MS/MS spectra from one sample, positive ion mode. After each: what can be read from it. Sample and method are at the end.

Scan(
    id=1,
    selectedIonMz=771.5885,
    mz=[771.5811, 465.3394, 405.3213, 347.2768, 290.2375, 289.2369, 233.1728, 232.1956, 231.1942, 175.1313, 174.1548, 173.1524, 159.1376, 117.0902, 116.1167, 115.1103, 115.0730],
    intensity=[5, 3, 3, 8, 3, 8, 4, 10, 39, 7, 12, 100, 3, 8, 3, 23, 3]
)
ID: Tentative composition C40H83O13+. A better scan would help confirm this. Confidence 0.74. Retention 7.5 min.
Peak assignments: 771.5811: C40H83O13+ precursor | 347.2768: C19H39O5+ | 289.2369: C16H33O4+ | 233.1728: C12H25O4+ | 231.1942: C13H27O3+ | 175.1313: C9H19O3+ | 173.1524: C10H21O2+ | 117.0902: C6H13O2+ | 115.1103: C7H15O+
Ranked candidates for C40H82O13 [M+H]+: CCCCOC(C)COC(C)COC(C)COC(C)COC(C)COC(C)COC(C)COC(C)COC(C)COC(C)COC(C)COC(C)CO: 13% | CCCCOCC(C)OCC(C)OCC(C)OCC(C)OCC(C)OCC(C)OCC(C)OCC(C)OCC(C)OCC(C)OCC(C)OCC(C)O: 9% | none of these: 78%

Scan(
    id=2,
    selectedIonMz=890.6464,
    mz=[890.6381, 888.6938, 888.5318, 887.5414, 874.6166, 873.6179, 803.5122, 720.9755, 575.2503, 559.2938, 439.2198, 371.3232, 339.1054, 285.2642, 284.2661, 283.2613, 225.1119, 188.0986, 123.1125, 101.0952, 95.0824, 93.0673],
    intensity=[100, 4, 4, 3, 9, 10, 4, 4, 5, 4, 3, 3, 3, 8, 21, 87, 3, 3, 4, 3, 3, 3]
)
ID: Likely formula C48H89O11P ([M+NH4]+, ion C48H93NO11P+). Confidence 0.75. Retention 7.5 min.
Peak assignments: 890.6381: C48H93NO11P+ precursor | 874.6166: C47H89NO11P+ loss of CH4 | 873.6179: C48H90O11P+ loss of NH3 | 283.2613: C18H35O2+
Ranked candidates for C48H89O11P [M+NH4]+: CCCCCC=CCC=CCCCCCCCC(=O)OCC(COP(=O)(O)OCC(CO)OC(=O)CCCCCCCCCCC)OC(=O)CCCCCCCCCCC: 15% | CCCCC=CCCCCCCCC(=O)OCC(COP(=O)(O)OCC(CO)OC(=O)CCCCCCCCCCC)OC(=O)CCCCCCCC=CCCCCCC: 14% | CCCC=CCC=CCCCCCCCC(=O)OCC(COP(=O)(O)OCC(CO)OC(=O)CCCCCCCCCCC)OC(=O)CCCCCCCCCCCCC: 7% | CCCCC=CCCCCCCCC(=O)OCC(COP(=O)(O)OCC(CO)OC(=O)CCCCCCCCCCCCC)OC(=O)CCCCCCCC=CCCCC: 6% | CCCCC=CCCCCCCCC(=O)OC(CO)COP(=O)(O)OCC(COC(=O)CCCCCCCCCCCCC)OC(=O)CCCCCCCC=CCCCC: 4% | none of these: 54%

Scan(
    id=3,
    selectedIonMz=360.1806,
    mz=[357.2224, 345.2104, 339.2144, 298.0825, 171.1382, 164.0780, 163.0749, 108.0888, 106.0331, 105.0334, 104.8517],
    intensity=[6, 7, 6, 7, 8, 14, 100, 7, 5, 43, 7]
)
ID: [M+NH4]+ of C20H22O5; a weak lead is Di(propylene glycol) dibenzoate, CC(COCC(C)OC(=O)c1ccccc1)OC(=O)c1ccccc1 or something close to it. Likely class: Benzene and substituted derivatives. A better scan would help confirm this. Confidence 0.68. Retention 7.8 min.
Peak assignments: 171.1382: C10H19O2+ | 163.0749: C10H11O2+ | 105.0334: C7H5O+
Ranked candidates for C20H22O5 [M+NH4]+: Di(propylene glycol) dibenzoate, CC(COCC(C)OC(=O)c1ccccc1)OC(=O)c1ccccc1: 36% | 2-(2-benzoyloxypropoxy)propyl benzoate, CC(COC(=O)c1ccccc1)OCC(C)OC(=O)c1ccccc1: 13% | 2-(1-benzoyloxypropan-2-yloxy)propyl benzoate, CC(COC(=O)c1ccccc1)OC(C)COC(=O)c1ccccc1: 7% | 3-(3-benzoyloxypropoxy)propyl benzoate, O=C(OCCCOCCCOC(=O)c1ccccc1)c1ccccc1: 4% | none of these: 40%

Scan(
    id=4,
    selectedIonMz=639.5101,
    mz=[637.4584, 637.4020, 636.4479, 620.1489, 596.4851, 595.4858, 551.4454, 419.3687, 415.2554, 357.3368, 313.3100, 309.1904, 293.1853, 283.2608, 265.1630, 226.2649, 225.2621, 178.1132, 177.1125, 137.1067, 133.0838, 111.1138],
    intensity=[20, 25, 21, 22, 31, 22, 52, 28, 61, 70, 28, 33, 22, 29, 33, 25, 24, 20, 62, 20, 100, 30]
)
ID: Tentative composition C34H71O10+. A better scan would help confirm this. Confidence 0.62. Retention 7.9 min.
Peak assignments: 551.4454: C30H63O8+ loss of C4H8O2 | 419.3687: C24H51O5+ | 415.2554: C18H39O10+ | 357.3368: C22H45O3+ | 313.3100: C20H41O2+ | 309.1904: C14H29O7+ | 293.1853: C21H25O+ | 283.2608: C18H35O2+ | 265.1630: C12H25O6+
Ranked candidates for C34H70O10 [M+H]+: CCCCCCCCCCCCCCCCOCCOCCOCCOCCOCCOCCOCCOCCOCCO: 16% | CC(C)(C)OCCCCCCCCCCCCCCOCCOCCOCCOCCOCCOCCOCCOCCO: 4% | none of these: 80%

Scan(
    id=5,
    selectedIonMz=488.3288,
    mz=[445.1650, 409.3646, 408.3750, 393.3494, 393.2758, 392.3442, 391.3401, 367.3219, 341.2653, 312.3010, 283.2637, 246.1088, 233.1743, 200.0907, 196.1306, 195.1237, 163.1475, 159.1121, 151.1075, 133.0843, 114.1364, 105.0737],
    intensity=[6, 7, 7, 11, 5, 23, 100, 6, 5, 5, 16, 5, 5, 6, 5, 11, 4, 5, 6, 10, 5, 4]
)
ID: Likely formula C22H46O8S ([M+NH4]+, ion C22H50NO8S+). A better scan would help confirm this. Confidence 0.74. Retention 7.4 min.
Peak assignments: 391.3401: C22H47O5+ loss of H3NO3S | 341.2653: C20H37O4+ | 233.1743: C12H25O4+ | 200.0907: C9H14NO4+ | 196.1306: C11H18NO2+ | 163.1475: C12H19+ | 133.0843: C6H13O3+ | 105.0737: C5H13S+
Ranked candidates for C22H46O8S [M+NH4]+: CCCCCCCCCCCCCCOCCOCCOCCOCCOS(=O)(=O)O: 44% | none of these: 56%

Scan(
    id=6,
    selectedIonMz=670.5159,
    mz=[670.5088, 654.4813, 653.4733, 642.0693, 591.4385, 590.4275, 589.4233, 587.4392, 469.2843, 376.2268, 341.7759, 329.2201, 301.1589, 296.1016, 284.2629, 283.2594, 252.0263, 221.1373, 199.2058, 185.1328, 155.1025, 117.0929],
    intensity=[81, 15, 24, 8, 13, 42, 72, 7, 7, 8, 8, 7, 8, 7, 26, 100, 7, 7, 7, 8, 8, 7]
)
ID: Tentative composition C34H72NO11+. A better scan would help confirm this. Confidence 0.75. Retention 7.6 min.
Peak assignments: 670.5088: C34H72NO11+ precursor | 654.4813: C33H68NO11+ loss of CH4 | 653.4733: C34H69O11+ loss of NH3 | 591.4385: C32H63O9+ loss of C2H9NO2 | 590.4275: C31H60NO9+ loss of C3H12O2 | 589.4233: C32H61O9+ loss of C2H11NO2 | 283.2594: C18H35O2+ | 221.1373: C10H21O5+ | 199.2058: C13H27O+ | 185.1328: C14H17+

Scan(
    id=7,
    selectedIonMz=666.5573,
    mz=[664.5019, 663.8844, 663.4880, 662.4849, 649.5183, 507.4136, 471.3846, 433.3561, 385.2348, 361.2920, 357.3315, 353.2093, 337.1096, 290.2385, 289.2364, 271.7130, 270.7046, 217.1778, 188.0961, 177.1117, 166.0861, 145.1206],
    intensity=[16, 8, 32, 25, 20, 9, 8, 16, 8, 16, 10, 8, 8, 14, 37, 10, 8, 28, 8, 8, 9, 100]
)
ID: Tentative composition C36H76NO9+. A better scan would help confirm this. Confidence 0.64. Retention 7.9 min.
Peak assignments: 649.5183: C36H73O9+ loss of NH3 | 361.2920: C20H41O5+ | 357.3315: C22H45O3+ | 289.2364: C16H33O4+ | 217.1778: C12H25O3+ | 166.0861: C9H12NO2+ | 145.1206: C8H17O2+
Ranked candidates for C36H72O9 [M+NH4]+: 1,6,11,16,21,26,31,36,41-nonaoxacyclopentatetracontane, C1CCOCCCCOCCCCOCCCCOCCCCOCCCCOCCCCOCCCCOCCCCOC1: 25% | none of these: 75%

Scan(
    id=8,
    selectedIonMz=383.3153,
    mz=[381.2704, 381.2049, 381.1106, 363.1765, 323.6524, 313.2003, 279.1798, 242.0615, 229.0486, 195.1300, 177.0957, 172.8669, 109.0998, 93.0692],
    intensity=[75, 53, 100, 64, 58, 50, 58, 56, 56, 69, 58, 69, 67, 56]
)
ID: Composition C21H44NaO4+; not identified further. Another ion of the same compound would help confirm this. Retention 7.7 min.

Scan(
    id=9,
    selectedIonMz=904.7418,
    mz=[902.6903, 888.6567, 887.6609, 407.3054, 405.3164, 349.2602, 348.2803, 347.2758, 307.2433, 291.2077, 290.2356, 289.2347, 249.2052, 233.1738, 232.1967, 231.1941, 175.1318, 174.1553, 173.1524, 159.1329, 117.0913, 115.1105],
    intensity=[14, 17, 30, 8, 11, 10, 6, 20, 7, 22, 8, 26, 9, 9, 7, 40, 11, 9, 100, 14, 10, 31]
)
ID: Tentative composition C58H98NO6+. Retention 7.9 min.
Peak assignments: 347.2758: C19H39O5+ | 291.2077: C22H27+ | 289.2347: C16H33O4+ | 249.2052: C13H29O4+ | 233.1738: C12H25O4+ | 231.1941: C13H27O3+ | 175.1318: C9H19O3+ | 173.1524: C10H21O2+ | 117.0913: C6H13O2+ | 115.1105: C7H15O+

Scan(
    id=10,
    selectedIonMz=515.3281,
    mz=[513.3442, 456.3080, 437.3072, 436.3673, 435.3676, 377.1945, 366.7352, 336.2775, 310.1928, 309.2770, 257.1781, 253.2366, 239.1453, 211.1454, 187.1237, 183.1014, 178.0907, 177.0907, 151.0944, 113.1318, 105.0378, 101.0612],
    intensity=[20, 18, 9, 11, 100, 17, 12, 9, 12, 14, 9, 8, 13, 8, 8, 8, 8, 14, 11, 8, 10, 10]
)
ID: [M+H]+ of C24H50O9S; a weak lead is CCCCCCCCCCCCCCOCCOCCOCCOCCOCCOS(=O)(=O)O or something close to it. A better scan would help confirm this. Confidence 0.51. Retention 7.5 min.
Peak assignments: 437.3072: C22H45O8+ loss of C2H6OS | 435.3676: C24H51O6+ loss of SO3 | 211.1454: C16H19+ | 183.1014: C10H15O3+ | 177.0907: C11H13O2+ | 151.0944: C6H15O4+ | 113.1318: C8H17+ | 105.0378: C4H9OS+
Ranked candidates for C24H50O9S [M+H]+: CCCCCCCCCCCCCCOCCOCCOCCOCCOCCOS(=O)(=O)O: 51% | none of these: 49%

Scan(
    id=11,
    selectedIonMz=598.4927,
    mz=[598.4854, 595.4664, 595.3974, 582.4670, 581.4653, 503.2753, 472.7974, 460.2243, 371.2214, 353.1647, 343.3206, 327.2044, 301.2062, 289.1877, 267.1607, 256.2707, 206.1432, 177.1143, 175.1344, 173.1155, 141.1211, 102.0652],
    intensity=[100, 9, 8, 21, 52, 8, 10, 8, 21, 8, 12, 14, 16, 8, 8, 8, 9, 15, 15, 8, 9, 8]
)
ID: Tentative composition C31H68NO9+. A better scan would help confirm this. Retention 7.6 min.

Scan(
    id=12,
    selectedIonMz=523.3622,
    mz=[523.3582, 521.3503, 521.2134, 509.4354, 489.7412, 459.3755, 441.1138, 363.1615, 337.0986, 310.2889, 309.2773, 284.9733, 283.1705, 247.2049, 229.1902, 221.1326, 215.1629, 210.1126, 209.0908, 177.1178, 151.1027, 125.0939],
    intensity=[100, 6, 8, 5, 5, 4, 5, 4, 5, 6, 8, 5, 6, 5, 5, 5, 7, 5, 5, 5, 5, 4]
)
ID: Tentative composition C28H52NaO7+. Another ion of the same compound would help confirm this. Retention 7.8 min.

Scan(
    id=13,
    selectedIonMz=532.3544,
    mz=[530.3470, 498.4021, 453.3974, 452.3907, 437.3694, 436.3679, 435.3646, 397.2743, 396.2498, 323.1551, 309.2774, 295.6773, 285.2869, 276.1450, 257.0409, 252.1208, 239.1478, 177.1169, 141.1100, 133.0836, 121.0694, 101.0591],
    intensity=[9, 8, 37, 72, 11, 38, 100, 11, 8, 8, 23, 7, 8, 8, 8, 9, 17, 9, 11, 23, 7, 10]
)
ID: Tentative composition C24H54NO9S+. A better scan would help confirm this. Retention 7.5 min.

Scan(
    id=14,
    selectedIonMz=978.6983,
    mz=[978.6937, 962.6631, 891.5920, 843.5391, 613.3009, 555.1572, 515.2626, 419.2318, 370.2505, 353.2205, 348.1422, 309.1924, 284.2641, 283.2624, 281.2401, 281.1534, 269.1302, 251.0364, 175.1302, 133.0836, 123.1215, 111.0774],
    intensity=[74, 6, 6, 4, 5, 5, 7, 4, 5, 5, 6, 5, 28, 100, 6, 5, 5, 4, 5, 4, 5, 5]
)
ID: Tentatively the lipid PI 43:2 (C52H97O13P, [M+NH4]+). A better scan would help confirm this. Confidence 0.68. Retention 7.4 min.
Peak assignments: 978.6937: C52H101NO13P+ precursor | 962.6631: C51H97NO13P+ loss of CH4 | 891.5920: C47H88O13P+ loss of C5H13N | 613.3009: C27H50O13P+ | 283.2624: C18H35O2+ | 281.1534: C19H21O2+ | 251.0364: C8H11O9+ | 175.1302: C9H19O3+

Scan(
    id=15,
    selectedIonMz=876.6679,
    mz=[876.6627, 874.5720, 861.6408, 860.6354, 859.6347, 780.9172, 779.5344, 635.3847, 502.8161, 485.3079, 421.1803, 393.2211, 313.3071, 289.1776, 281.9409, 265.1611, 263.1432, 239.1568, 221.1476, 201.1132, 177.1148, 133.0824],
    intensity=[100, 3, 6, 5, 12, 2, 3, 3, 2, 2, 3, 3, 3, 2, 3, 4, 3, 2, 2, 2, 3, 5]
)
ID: Tentative composition C44H94NO15+. A better scan would help confirm this. Retention 7.8 min.

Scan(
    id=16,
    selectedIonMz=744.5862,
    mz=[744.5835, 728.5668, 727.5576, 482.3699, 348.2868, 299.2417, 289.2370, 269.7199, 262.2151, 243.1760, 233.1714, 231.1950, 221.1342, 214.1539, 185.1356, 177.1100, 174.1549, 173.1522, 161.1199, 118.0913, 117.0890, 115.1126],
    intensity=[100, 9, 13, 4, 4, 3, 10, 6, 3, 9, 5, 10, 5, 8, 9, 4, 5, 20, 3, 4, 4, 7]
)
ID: Tentative composition C38H82NO12+. A better scan would help confirm this. Confidence 0.88. Retention 7.9 min.
Peak assignments: 744.5835: C38H82NO12+ precursor | 727.5576: C38H79O12+ loss of NH3 | 482.3699: C24H52NO8+ | 348.2868: C22H38NO2+ | 289.2370: C16H33O4+ | 262.2151: C17H28NO+ | 233.1714: C12H25O4+ | 231.1950: C13H27O3+ | 177.1100: C8H17O4+ | 173.1522: C10H21O2+ | 117.0890: C6H13O2+ | 115.1126: C7H15O+

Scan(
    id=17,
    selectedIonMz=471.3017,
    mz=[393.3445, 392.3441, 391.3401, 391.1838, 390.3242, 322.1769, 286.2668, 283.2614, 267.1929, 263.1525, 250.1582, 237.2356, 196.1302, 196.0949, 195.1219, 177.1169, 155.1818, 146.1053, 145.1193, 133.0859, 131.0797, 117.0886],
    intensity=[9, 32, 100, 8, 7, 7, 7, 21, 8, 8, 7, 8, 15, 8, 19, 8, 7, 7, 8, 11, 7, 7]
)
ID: [M+H]+ of C22H46O8S; a weak lead is CCCCCCCCCCCCCCOCCOCCOCCOCCOS(=O)(=O)O or something close to it. Likely class: Organic sulfuric acids and derivatives. A better scan would help confirm this. Confidence 0.56. Retention 7.4 min.
Peak assignments: 391.3401: C22H47O5+ loss of SO3 | 283.2614: C18H35O2+ | 195.1219: C8H19O5+ | 133.0859: C6H13O3+ | 117.0886: C6H13O2+
Ranked candidates for C22H46O8S [M+H]+: CCCCCCCCCCCCCCOCCOCCOCCOCCOS(=O)(=O)O: 56% | none of these: 44%

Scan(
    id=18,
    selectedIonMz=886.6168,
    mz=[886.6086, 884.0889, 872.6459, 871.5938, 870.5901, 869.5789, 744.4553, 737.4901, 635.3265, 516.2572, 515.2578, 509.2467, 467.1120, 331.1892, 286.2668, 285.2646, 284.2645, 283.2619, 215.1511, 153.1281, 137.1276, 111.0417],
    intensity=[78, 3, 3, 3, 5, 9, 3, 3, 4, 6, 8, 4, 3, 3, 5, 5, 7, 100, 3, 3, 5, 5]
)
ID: Tentative composition C48H89NO11P+. Confidence 0.60. Retention 7.4 min.
Peak assignments: 886.6086: C48H89NO11P+ precursor | 869.5789: C48H86O11P+ loss of NH3 | 516.2572: C21H43NO11P+ | 515.2578: C22H44O11P+ | 283.2619: C18H35O2+ | 111.0417: C6H7O2+

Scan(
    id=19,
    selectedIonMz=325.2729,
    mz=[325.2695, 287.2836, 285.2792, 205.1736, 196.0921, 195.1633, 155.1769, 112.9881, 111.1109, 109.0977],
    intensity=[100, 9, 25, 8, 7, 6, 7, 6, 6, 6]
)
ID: Tentative composition C20H37O3+. A better scan would help confirm this. Retention 7.4 min.

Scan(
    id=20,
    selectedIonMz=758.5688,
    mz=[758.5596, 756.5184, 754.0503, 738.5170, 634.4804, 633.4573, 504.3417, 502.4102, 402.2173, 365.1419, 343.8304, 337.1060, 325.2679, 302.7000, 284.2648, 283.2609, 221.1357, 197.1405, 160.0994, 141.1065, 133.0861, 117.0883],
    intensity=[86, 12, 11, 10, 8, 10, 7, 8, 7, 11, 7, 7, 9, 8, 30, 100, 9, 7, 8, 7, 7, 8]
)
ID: Tentatively the lipid PA 39:3 (C42H77O8P, [M+NH4]+). Confidence 0.58. Retention 7.6 min.
Peak assignments: 758.5596: C42H81NO8P+ precursor | 634.4804: C34H69NO7P+ | 504.3417: C26H51NO6P+ | 283.2609: C18H35O2+

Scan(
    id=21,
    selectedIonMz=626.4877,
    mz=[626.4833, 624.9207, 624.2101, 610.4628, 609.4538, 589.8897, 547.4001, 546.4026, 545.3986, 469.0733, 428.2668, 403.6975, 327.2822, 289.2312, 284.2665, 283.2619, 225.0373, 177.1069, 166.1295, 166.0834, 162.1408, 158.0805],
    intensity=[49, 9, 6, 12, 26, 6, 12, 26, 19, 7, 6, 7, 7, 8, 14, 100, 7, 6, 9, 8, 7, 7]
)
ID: Tentative composition C32H68NO10+. A better scan would help confirm this. Confidence 0.77. Retention 7.6 min.
Peak assignments: 626.4833: C32H68NO10+ precursor | 609.4538: C32H65O10+ loss of NH3 | 546.4026: C29H56NO8+ loss of C3H12O2 | 545.3986: C30H57O8+ loss of C2H11NO2 | 283.2619: C18H35O2+ | 158.0805: C7H12NO3+

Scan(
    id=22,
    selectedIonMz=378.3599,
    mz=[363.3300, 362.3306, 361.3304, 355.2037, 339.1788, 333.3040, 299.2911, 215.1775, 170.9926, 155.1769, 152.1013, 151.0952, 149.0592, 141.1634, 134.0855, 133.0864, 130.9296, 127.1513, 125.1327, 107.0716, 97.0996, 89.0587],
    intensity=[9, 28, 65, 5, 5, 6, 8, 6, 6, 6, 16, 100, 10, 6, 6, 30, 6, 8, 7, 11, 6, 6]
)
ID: [M+NH4]+ of C21H44O4; a weak lead is 2-[2-(2-pentadecoxyethoxy)ethoxy]ethanol, CCCCCCCCCCCCCCCOCCOCCOCCO or something close to it. Likely class: Organooxygen compounds. Confidence 0.59. Retention 7.7 min.
Peak assignments: 361.3304: C21H45O4+ loss of NH3 | 299.2911: C19H39O2+ loss of C2H9NO2 | 155.1769: C11H23+ | 151.0952: C6H15O4+ | 141.1634: C10H21+ | 125.1327: C9H17+ | 97.0996: C7H13+
Ranked candidates for C21H44O4 [M+NH4]+: 2-[2-(2-pentadecoxyethoxy)ethoxy]ethanol, CCCCCCCCCCCCCCCOCCOCCOCCO: 59% | none of these: 41%

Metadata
Source: Homo sapiens
MS platform: maXis
Material: skin swab
Title: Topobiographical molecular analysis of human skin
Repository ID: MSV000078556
